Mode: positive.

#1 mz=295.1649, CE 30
peaks = [(295.1652, 100, "C15H23N2O4+ precursor"), (231.1243, 5), (226.8479, 2), (215.0812, 6, "C12H11N2O2+ (C3H12O2 lost)"), (161.1073, 29, "C10H13N2+"), (150.0775, 4), (100.0756, 2, "C5H10NO+")]
Best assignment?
Best ion formula, uncertain: C15H23N2O4+. This ion alone may not settle the call.

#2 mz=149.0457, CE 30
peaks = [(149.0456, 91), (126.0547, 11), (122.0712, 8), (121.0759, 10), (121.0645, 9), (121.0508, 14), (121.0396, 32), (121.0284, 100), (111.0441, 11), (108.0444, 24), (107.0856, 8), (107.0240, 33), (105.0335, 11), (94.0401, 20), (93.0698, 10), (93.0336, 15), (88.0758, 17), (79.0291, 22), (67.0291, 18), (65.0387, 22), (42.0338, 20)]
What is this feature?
Composition C6H5N4O+; not identified further. This ion alone may not settle the call.

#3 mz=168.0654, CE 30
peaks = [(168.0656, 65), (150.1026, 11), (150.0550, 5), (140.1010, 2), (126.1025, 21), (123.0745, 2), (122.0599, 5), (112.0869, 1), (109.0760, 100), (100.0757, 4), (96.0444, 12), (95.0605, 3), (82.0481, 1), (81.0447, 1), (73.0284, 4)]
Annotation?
Best ion formula, uncertain: C8H10NO3+. The call may need more than this one scan.

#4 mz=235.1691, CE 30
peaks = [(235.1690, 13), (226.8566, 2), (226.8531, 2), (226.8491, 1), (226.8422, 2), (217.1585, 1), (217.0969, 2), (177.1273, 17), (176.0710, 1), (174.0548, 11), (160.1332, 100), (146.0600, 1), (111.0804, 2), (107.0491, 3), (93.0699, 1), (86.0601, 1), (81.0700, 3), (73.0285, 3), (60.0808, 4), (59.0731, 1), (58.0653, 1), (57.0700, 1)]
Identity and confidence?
Composition C15H23O2+; not identified further. This ion alone may not settle the call. Much of the strong signal is not assigned to this ion.

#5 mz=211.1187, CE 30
peaks = [(211.1187, 100, "C9H15N4O2+ precursor"), (194.0423, 12), (193.1335, 2), (193.1223, 3), (193.0971, 6), (169.0584, 2), (165.1135, 10, "C8H13N4+ (CH2O2 lost)"), (165.0547, 6), (162.0550, 3), (152.0317, 2), (151.1117, 5), (151.0478, 2), (147.1168, 2), (140.0818, 2, "C6H10N3O+ (C3H5NO lost)"), (139.0978, 12, "C6H11N4+ (C3H4O2 lost)"), (133.1011, 6), (125.0709, 2, "C6H9N2O+ (C3H6N2O lost)"), (123.0528, 2), (122.0712, 16, "C6H8N3+ (C3H7NO2 lost)"), (120.0443, 4, "C7H6NO+ (C2H9N3O lost)"), (87.0441, 4, "C4H7O2+"), (81.0448, 14, "C4H5N2+")]
What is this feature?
C9H15N4O2+; most likely C9H14N4O2 as [M+H]+. No structure assigned.
Possible structures for C9H14N4O2 [M+H]+ (probability): Cc1ncc(CNC(=O)C(C)O)c(N)n1 (in silico) 10%; none of these 90%

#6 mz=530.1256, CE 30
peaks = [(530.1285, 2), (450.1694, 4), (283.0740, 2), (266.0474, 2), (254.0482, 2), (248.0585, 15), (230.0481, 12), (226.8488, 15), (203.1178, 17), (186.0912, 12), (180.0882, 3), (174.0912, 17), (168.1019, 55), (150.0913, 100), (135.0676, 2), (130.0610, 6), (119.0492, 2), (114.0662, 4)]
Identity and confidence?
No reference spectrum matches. Candidate ion formulas, none certain: C21H28N3O9S2+ (90% of fragment height). Fragments with one fitting formula: 168.1019 C9H14NO2+, 150.0913 C9H12NO+.

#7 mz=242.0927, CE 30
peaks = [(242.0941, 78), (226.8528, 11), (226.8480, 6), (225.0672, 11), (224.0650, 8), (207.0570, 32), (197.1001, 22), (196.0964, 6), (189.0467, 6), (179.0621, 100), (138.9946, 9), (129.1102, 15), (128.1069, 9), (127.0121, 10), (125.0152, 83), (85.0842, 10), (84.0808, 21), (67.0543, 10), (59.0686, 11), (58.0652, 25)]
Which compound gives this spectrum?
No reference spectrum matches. Formula: undetermined. Mass differences fit NH3 to 225.0672. Fragments with one fitting formula: 128.1069 C7H14NO+, 84.0808 C5H10N+, 67.0543 C5H7+, 58.0652 C3H8N+.

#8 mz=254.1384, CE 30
peaks = [(254.1375, 76, "C13H20NO4+ precursor"), (226.8571, 6), (226.8489, 10), (226.8403, 6), (195.0652, 42, "C10H11O4+ (C3H9N lost)"), (177.0538, 4, "C10H9O3+ (C3H11NO lost)"), (174.0912, 100, "C11H12NO+ (C2H8O3 lost)"), (159.0677, 9), (156.0766, 13), (153.0546, 53, "C8H9O3+"), (149.0597, 42, "C9H9O2+"), (125.0596, 12, "C7H9O2+"), (119.0485, 4), (111.0436, 5, "C6H7O2+"), (110.0712, 24), (60.0808, 32, "C3H10N+")]
What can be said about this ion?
Best ion formula, uncertain: C13H20NO4+.

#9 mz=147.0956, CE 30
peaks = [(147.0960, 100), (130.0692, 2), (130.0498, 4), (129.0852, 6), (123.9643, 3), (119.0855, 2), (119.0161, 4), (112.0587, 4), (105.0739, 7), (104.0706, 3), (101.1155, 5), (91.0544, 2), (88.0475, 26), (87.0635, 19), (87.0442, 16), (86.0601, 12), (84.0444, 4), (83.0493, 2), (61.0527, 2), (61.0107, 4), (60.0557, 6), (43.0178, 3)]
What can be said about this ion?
Composition C5H12N3O2+; not identified further. What was isolated is the M+1 isotope of that ion.

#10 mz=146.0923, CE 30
peaks = [(146.0923, 100, "C5H12N3O2+ precursor"), (129.1102, 2), (129.0658, 2, "C5H9N2O2+ (NH3 lost)"), (128.1070, 1), (128.0818, 6, "C5H10N3O+ (H2O lost)"), (128.0709, 2), (111.0553, 4, "C5H7N2O+ (H2O + NH3 lost)"), (104.0706, 7, "C4H10NO2+ (CH2N2 lost)"), (100.1121, 19), (100.0757, 9), (90.0551, 1, "C3H8NO2+ (C2H4N2 lost)"), (87.0998, 2), (87.0441, 30, "C4H7O2+ from *CCCC(=O)O"), (86.0965, 1), (86.0601, 21, "C4H8NO+ (CH4N2O lost)"), (84.0809, 4), (82.0652, 3), (69.0335, 1), (60.0808, 1, "C3H10N+ (C2H2N2O2 lost)"), (60.0557, 6), (44.0494, 1), (43.0178, 2, "C2H3O+")]
Best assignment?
[M+H]+ of C5H11N3O2, probably 4-guanidinobutanoic acid, NC(N)=NCCCC(=O)O.
Possible structures for C5H11N3O2 [M+H]+ (probability): 4-guanidinobutanoic acid, NC(N)=NCCCC(=O)O 72%; none of these 28%

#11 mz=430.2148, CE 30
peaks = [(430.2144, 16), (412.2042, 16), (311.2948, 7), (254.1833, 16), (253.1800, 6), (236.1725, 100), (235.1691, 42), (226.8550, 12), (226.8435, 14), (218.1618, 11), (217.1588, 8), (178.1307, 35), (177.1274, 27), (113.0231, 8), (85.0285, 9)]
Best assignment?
Composition C21H33O9+; not identified further. What was isolated is the M+1 isotope of that ion.

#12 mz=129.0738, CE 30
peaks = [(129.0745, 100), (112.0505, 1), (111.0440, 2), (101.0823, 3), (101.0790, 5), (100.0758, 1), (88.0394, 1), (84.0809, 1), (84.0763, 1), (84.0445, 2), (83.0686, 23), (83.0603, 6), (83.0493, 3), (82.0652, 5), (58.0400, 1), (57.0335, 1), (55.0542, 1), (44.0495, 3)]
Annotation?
Composition C6H10NO2+; not identified further. What was isolated is the M+1 isotope of that ion.

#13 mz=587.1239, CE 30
peaks = [(587.1239, 55, "C24H28N4NaO8S2+ precursor"), (507.1667, 9, "C24H28N4NaO5S+ (SO3 lost)"), (305.0569, 7), (283.0750, 2), (276.0301, 2), (266.0474, 1), (226.8556, 2), (226.8493, 9), (225.0996, 65, "C12H14N2NaO+"), (203.1177, 100, "C12H15N2O+"), (196.0730, 7, "C11H11NNaO+"), (186.0912, 61, "C12H12NO+"), (184.0756, 2), (174.0912, 79, "C11H12NO+"), (171.0679, 1), (160.0757, 7, "C10H10NO+"), (159.0680, 2)]
Identity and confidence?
C24H28N4NaO8S2+; most likely C12H14N2O4S as [2M+Na]+. No structure assigned. This ion alone may not settle the call.

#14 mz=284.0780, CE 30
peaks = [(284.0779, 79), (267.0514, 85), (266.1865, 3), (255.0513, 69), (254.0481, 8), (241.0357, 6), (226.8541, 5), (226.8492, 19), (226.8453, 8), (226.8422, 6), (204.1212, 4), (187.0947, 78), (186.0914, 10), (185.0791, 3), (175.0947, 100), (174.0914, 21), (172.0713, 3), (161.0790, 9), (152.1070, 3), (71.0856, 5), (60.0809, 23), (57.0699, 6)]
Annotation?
Composition C12H15N2O4S+; not identified further. What was isolated is the M+1 isotope of that ion.

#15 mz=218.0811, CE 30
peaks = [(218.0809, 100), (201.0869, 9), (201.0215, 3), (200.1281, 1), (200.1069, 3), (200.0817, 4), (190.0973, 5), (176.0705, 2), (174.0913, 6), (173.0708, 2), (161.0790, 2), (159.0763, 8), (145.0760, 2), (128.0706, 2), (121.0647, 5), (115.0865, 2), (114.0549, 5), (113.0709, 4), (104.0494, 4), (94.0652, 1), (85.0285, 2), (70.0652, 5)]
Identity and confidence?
Best ion formula, uncertain: C12H12NO3+. A better scan would help confirm this.

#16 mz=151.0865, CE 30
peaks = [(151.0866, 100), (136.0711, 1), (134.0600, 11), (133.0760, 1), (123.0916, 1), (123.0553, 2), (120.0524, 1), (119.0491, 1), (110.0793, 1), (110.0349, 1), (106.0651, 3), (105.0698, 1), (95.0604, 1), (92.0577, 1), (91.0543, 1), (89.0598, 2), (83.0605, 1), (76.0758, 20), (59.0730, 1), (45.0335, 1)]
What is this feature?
Composition C8H11N2O+; not identified further.

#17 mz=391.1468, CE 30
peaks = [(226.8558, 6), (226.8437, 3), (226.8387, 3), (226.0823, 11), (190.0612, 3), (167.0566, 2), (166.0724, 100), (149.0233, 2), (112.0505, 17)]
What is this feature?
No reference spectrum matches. Candidate ion formulas, none certain: C15H19N8O5+ (79% of fragment height). Fragments with one fitting formula: 166.0724 C6H8N5O+, 112.0505 C4H6N3O+.

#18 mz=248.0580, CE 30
peaks = [(248.0589, 16, "C9H14NO5S+ precursor"), (231.0685, 24), (230.0480, 34, "C9H12NO4S+ (H2O lost)"), (189.0757, 4), (171.0652, 9, "C8H11O4+ (CH3NOS lost)"), (153.0547, 4, "C8H9O3+ (CH5NO2S lost)"), (151.0753, 4), (150.0913, 100, "C9H12NO+ (H2O4S lost)"), (135.0678, 5), (135.0440, 7, "C8H7O2+"), (134.0325, 3), (125.0597, 3), (121.0647, 2), (119.0491, 5, "C8H7O+"), (107.0491, 20, "C7H7O+"), (103.0390, 5, "C4H7O3+"), (91.0543, 5, "C7H7+"), (87.0441, 6, "C4H7O2+"), (85.0285, 37, "C4H5O2+"), (83.0492, 5, "C5H7O+"), (79.0543, 5, "C6H7+"), (60.0809, 3)]
Best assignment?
Tentatively Phenylephrine 3-O-sulfate, CNCC(O)c1cccc(OS(=O)(=O)O)c1 or a related isomer (C9H13NO5S, [M+H]+).
Possible structures for C9H13NO5S [M+H]+ (probability): Phenylephrine 3-O-sulfate, CNCC(O)c1cccc(OS(=O)(=O)O)c1 22%; none of these 78%

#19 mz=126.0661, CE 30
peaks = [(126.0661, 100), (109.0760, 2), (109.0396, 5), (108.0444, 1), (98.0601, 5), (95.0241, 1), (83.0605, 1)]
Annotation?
C5H8N3O+; most likely C5H7N3O as [M+H]+. No structure assigned.

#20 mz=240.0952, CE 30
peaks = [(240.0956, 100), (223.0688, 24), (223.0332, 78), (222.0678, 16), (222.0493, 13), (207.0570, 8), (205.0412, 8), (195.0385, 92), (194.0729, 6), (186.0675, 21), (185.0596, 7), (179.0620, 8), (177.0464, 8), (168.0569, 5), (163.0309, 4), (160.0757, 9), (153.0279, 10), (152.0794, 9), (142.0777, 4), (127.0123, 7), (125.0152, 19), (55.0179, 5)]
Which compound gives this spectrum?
Composition C8H15N3NaO4+; not identified further. This ion alone may not settle the call.

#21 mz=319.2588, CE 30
peaks = [(319.2591, 10, "C16H35N2O4+ precursor"), (301.1185, 2), (160.1331, 100, "C8H18NO2+"), (60.0809, 4), (58.0652, 1)]
Which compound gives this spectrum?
Best ion formula, uncertain: C16H35N2O4+.

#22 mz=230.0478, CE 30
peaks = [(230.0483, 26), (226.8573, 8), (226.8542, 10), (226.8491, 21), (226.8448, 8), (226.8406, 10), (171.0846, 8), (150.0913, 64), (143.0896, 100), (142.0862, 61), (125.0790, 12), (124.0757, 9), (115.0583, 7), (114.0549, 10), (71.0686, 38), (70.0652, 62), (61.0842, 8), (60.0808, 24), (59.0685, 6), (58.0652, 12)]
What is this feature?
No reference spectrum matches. Formula: undetermined. Mass differences fit SO3 to 150.0913. Fragments with one fitting formula: 150.0913 C9H12NO+, 142.0862 C7H12NO2+, 124.0757 C7H10NO+, 114.0549 C5H8NO2+, 70.0652 C4H8N+, 60.0808 C3H10N+, 58.0652 C3H8N+.
